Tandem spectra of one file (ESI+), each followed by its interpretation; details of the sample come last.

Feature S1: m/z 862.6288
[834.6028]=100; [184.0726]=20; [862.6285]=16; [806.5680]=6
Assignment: Ion formula probably C50H89NO8P+. Eluted at 386 s.
Annotated peaks: m/z 862.6285 precursor; m/z 834.6028 C48H85NO8P+ (C2H4 lost); m/z 806.5680 C46H81NO8P+ (C4H8 lost); m/z 184.0726 C5H15NO4P+

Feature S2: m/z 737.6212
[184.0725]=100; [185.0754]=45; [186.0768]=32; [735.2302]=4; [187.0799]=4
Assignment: Tentatively the lipid PC O-32:0 (C40H82NO7P, [M+NH4]+). Eluted at 387 s.
Annotated peaks: m/z 184.0725 C5H15NO4P+

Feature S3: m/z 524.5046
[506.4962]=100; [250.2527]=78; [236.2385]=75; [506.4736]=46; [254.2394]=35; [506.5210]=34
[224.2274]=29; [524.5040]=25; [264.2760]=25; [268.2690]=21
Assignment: Ion formula probably C33H66NO3+. Eluted at 389 s.

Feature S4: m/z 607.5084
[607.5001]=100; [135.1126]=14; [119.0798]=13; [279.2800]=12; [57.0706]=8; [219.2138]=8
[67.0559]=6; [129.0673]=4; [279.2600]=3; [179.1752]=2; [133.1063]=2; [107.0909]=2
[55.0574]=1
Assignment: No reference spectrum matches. No confident formula. Fragments with one fitting formula: 135.1126 C5H15N2O2+, 57.0706 C4H9+. Eluted at 392 s.

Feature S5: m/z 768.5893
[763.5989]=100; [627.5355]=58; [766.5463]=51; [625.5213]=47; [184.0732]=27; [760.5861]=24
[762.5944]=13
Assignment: Ion formula probably C44H83NO7P+. This scan alone may not settle the call. Eluted at 396 s.

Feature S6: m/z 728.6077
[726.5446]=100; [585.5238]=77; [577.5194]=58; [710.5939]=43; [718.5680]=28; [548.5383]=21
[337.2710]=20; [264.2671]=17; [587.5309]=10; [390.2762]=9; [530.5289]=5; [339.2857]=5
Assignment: Ion formula probably C42H82NO8+. This scan alone may not settle the call. Eluted at 405 s.
Annotated peaks: m/z 710.5939 C42H80NO7+ (H2O lost); m/z 585.5238 C39H69O3+; m/z 577.5194 C37H69O4+; m/z 548.5383 C36H70NO2+; m/z 530.5289 C36H68NO+; m/z 264.2671 C18H34N+

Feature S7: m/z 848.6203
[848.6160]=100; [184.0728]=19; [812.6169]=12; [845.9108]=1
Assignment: Ion formula probably C49H87NO8P+. Eluted at 414 s.
Annotated peaks: m/z 848.6160 precursor; m/z 184.0728 C5H15NO4P+

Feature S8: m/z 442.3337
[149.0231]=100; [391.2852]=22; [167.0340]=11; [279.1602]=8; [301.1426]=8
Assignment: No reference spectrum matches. Formula candidates: C28H44NO3+, score 0.23. Eluted at 415 s.

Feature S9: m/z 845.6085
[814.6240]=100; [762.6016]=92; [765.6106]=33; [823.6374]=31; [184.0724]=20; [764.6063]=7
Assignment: Ion formula probably C50H86O8P+. This ion alone may not settle the call. Eluted at 422 s.

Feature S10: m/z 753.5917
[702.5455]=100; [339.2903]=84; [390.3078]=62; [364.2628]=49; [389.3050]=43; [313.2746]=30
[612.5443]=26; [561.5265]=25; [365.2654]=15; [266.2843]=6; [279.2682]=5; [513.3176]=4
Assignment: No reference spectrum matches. Formula candidates: C43H82N2O6P+, score 0.31. Eluted at 423 s.

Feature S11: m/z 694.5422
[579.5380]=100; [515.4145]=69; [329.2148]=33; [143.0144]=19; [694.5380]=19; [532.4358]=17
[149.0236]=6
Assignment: The ion is C37H77NO8P+. Eluted at 436 s.

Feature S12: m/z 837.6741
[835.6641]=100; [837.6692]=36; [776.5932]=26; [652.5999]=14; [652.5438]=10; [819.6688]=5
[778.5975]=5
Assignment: Probably SM 42:2;O2, C47H93N2O6P, as [M+Na]+. What was isolated is the M+2 isotope of that ion. Eluted at 460 s.

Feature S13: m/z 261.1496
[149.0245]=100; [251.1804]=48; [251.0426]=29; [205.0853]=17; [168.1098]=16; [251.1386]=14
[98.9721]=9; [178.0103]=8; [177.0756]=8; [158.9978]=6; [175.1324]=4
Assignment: Ion formula probably C16H21O3+. This ion alone may not settle the call. Eluted at 461 s.

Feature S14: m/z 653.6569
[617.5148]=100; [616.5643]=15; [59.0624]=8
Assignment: Reads as inorganic or metal-containing ion. Eluted at 477 s.

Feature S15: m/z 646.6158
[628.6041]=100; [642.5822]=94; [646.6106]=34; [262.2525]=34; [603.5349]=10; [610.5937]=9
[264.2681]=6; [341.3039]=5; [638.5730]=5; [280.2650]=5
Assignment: Tentatively the lipid Cer 42:3;O2 (C42H79NO3, [M+H]+). Eluted at 485 s.
Annotated peaks: m/z 646.6106 precursor; m/z 628.6041 C42H78NO2+ (H2O lost); m/z 610.5937 C42H76NO+ (2 H2O lost); m/z 341.3039 C21H41O3+; m/z 264.2681 C18H34N+; m/z 262.2525 C18H32N+

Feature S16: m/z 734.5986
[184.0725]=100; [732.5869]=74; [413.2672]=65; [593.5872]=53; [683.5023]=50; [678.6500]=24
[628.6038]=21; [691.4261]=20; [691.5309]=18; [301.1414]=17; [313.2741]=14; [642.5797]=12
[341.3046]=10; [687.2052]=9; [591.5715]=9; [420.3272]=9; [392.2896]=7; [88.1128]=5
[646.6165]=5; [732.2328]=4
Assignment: Ion formula probably C41H83NO7P+. What was isolated is the M+2 isotope of that ion. Eluted at 486 s.

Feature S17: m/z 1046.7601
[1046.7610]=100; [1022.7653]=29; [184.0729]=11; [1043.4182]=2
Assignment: Ion formula probably C64H105NO8P+. This scan alone may not settle the call. Eluted at 504 s.

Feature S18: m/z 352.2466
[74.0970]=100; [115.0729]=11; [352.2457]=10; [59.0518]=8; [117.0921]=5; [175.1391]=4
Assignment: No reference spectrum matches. No confident formula. Fragments with one fitting formula: 74.0970 C4H12N+. Eluted at 507 s.

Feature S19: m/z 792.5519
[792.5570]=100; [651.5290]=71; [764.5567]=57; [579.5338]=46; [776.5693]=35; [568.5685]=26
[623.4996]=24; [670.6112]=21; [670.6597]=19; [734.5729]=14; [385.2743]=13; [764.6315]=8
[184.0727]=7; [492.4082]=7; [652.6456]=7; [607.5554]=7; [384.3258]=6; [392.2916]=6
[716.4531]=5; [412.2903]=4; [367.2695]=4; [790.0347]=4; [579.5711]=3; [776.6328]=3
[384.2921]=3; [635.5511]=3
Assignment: Ion formula probably C45H79NO8P+. This scan alone may not settle the call. Eluted at 516 s.
Annotated peaks: m/z 792.5570 precursor; m/z 764.5567 C44H79NO7P+ (CO lost); m/z 635.5511 C40H76O3P+; m/z 579.5711 C38H75O3+; m/z 579.5338 C37H71O4+; m/z 568.5685 C36H74NO3+; m/z 392.2916 C20H43NO4P+; m/z 385.2743 C25H37O3+; m/z 384.3258 C26H42NO+; m/z 184.0727 C5H15NO4P+

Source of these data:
Source: Mus musculus
Material: retinal tissue
Method: QTOF positive mode
Sex: female
Genotype: ABCA1/ABCG1 double knockout, RPE specific (Tyrosinase Cre)
Time: 1 year old
Project: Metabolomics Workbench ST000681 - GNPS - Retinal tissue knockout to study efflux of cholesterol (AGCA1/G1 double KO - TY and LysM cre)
